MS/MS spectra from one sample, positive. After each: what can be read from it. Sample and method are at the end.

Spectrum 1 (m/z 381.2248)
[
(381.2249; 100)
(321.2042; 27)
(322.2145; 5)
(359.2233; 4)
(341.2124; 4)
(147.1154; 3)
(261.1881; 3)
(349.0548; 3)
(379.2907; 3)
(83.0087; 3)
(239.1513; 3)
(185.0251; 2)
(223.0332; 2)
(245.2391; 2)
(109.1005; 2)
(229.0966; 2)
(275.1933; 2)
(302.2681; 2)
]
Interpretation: Ion formula probably C19H34NaO6+. This scan alone may not settle the call. Confidence 0.74. It comes off at 6.1 min.

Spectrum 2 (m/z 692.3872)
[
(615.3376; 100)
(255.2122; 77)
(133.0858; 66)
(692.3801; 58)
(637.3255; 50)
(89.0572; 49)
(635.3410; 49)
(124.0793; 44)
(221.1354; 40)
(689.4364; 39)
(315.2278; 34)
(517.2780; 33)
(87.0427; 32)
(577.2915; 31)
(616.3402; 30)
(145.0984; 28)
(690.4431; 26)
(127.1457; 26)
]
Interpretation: Ion formula probably C33H58NO14+. This scan alone may not settle the call. It comes off at 6.1 min.

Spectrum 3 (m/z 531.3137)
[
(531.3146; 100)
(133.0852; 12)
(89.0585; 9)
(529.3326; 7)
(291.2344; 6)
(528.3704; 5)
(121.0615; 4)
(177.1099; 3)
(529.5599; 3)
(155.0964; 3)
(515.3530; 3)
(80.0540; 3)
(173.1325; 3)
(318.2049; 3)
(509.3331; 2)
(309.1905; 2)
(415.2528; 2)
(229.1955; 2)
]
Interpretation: Ion formula probably C25H48NaO10+. It comes off at 6.1 min.

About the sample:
Species: Homo sapiens
MS platform: maXis
Study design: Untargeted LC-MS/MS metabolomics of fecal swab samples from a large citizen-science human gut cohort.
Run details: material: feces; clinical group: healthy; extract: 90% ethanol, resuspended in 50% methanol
Data set: AmericanGut3K dataset
